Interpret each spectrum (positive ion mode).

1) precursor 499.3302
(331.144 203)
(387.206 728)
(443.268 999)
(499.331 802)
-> Best ion formula, uncertain: C31H48O3P+. Likely class: Benzene and substituted derivatives. Observed at 29.4 min.
Fragment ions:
  331.144 C19H24O3P+
  387.206 C23H32O3P+
  443.268 C27H40O3P+ loss of C4H8
  499.331 C31H48O3P+ (precursor)

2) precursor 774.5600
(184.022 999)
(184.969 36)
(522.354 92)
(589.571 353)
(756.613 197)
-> Best ion formula, uncertain: C42H81NO9P+. This scan alone may not settle the call. Observed at 29.6 min.

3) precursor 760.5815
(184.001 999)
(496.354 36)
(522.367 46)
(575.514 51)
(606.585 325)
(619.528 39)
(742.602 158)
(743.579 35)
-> Best ion formula, uncertain: C42H83NO8P+. Observed at 29.7 min.

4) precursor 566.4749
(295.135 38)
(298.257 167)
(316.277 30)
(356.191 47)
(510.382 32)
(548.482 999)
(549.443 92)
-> Best ion formula, uncertain: C34H64NO5+. This scan alone may not settle the call. Observed at 29.8 min.

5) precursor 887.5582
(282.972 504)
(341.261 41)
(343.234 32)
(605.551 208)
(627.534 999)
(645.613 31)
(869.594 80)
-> Ion C47H84O13P+, likely [M+H]+ of C47H83O13P; structure open. This scan alone may not settle the call. Observed at 29.9 min.
Fragment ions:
  627.534 C41H71O4+

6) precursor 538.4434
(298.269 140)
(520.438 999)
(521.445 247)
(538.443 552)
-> Best ion formula, uncertain: C32H60NO5+. This scan alone may not settle the call. Observed at 30.0 min.

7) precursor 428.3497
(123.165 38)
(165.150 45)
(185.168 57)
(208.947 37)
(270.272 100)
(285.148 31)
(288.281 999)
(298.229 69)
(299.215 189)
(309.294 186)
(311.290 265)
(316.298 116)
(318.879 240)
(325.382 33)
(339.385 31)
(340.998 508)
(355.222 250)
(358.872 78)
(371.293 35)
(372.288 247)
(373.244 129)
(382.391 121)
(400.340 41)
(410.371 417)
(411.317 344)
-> Best ion formula, uncertain: C28H46NO2+. Observed at 30.1 min.

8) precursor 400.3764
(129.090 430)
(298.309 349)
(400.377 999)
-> Best ion formula, uncertain: C24H50NO3+. Observed at 30.1 min.
Fragment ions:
  129.090 C7H13O2+
  298.309 C19H40NO+
  400.377 C24H50NO3+ (precursor)

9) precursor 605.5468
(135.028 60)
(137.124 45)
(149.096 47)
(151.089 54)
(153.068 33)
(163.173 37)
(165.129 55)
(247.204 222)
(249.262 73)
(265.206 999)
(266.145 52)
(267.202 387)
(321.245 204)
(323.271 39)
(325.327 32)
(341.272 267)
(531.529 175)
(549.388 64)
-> The ion is C39H73O4+. This scan alone may not settle the call. Observed at 30.2 min.

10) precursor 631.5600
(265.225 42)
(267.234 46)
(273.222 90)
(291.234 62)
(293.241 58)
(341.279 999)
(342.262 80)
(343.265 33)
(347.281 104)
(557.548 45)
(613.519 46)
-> The ion is C41H75O4+. This scan alone may not settle the call. Much of the strong signal is not assigned to this ion. Observed at 30.3 min.

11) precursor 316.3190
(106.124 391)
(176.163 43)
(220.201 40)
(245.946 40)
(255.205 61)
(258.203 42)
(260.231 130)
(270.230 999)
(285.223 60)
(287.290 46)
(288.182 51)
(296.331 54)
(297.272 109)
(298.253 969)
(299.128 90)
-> Best ion formula, uncertain: C19H42NO2+. Observed at 30.3 min.

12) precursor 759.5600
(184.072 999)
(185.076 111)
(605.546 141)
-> Formula candidates: C41H80N2O8P+ (score 0.68, explains 100%). The first would be C41H79N2O8P as [M+H]+. If C41H80N2O8P+: peaks explained: 605.546 C39H73O4+, 184.072 C5H15NO4P+. Observed at 30.3 min.

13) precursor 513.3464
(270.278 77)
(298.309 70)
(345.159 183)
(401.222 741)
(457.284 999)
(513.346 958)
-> Best ion formula, uncertain: C32H50O3P+. Observed at 30.5 min.
Fragment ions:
  345.159 C20H26O3P+
  401.222 C24H34O3P+
  457.284 C28H42O3P+ loss of C4H8
  513.346 C32H50O3P+ (precursor)
Chance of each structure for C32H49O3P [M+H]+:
  0.12 CC(C)COp1oc2c(C(C)(C)C)cc(C(C)(C)C)cc2c2cc(C(C)(C)C)cc(C(C)(C)C)c2o1
  0.08 CCCCOp1oc2c(C(C)(C)C)cc(C(C)(C)C)cc2c2cc(C(C)(C)C)cc(C(C)(C)C)c2o1 (in silico)
  0.04 CC(C)COp1oc2c(CC(C)C)cc(CC(C)C)cc2c2cc(CC(C)C)cc(CC(C)C)c2o1
  0.76 none of these

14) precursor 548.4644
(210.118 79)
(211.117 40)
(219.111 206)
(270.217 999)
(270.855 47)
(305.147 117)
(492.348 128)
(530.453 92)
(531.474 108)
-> Best ion formula, uncertain: C34H62NO4+. This scan alone may not settle the call. Observed at 30.5 min.
Fragment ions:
  530.453 C34H60NO3+ loss of H2O

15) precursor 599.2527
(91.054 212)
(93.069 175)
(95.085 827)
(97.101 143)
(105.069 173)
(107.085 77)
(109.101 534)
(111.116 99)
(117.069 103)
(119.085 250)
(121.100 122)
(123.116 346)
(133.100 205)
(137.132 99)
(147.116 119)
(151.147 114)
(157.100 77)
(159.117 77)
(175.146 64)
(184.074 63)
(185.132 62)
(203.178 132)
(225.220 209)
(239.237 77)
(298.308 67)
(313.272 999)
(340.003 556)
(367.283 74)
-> Small ions: 157.100 C12H13+, 151.147 C11H19+, 147.116 C11H15+, 137.132 C10H17+, 133.100 C10H13+, 123.116 C9H15+, 121.100 C9H13+, 119.085 C9H11+, 117.069 C9H9+, 111.116 C8H15+, 109.101 C8H13+, 107.085 C8H11+, 105.069 C8H9+, 97.101 C7H13+, 95.085 C7H11+, 93.069 C7H9+, 91.054 C7H7+. Observed at 30.6 min.

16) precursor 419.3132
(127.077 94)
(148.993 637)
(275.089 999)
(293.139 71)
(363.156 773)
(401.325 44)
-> Best ion formula, uncertain: C26H43O4+. This scan alone may not settle the call. Much of the strong signal is not assigned to this ion. Observed at 30.9 min.

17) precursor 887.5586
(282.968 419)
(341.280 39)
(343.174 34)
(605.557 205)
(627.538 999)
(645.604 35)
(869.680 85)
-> Best ion formula, uncertain: C47H84O13P+. This scan alone may not settle the call. Observed at 31.0 min.

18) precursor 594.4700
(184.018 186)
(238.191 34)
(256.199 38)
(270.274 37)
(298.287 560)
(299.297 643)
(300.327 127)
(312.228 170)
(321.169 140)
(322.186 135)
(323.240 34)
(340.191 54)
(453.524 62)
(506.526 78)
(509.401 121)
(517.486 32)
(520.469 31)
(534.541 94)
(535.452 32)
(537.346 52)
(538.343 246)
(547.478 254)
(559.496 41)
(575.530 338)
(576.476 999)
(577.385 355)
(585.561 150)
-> Best ion formula, uncertain: C35H64NO6+. This scan alone may not settle the call. Observed at 31.0 min.

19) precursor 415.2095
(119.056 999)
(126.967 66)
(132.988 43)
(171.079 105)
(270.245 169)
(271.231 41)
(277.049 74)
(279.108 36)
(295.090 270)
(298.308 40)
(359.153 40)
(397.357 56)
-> Best ion formula, uncertain: C24H31O6+. This scan alone may not settle the call. Observed at 31.1 min.

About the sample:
Sample origin: Homo sapiens
Acquired on: LTQ Orbitrap Velos
Preparation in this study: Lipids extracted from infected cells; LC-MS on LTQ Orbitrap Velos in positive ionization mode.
Sample metadata: method: lipidomics, positive ionization, LTQ Orbitrap Velos; time: 48 h post-infection; strain: 2B4; treatment: icSARS-CoV infection; material: cells; dose: MOI 5
Dataset: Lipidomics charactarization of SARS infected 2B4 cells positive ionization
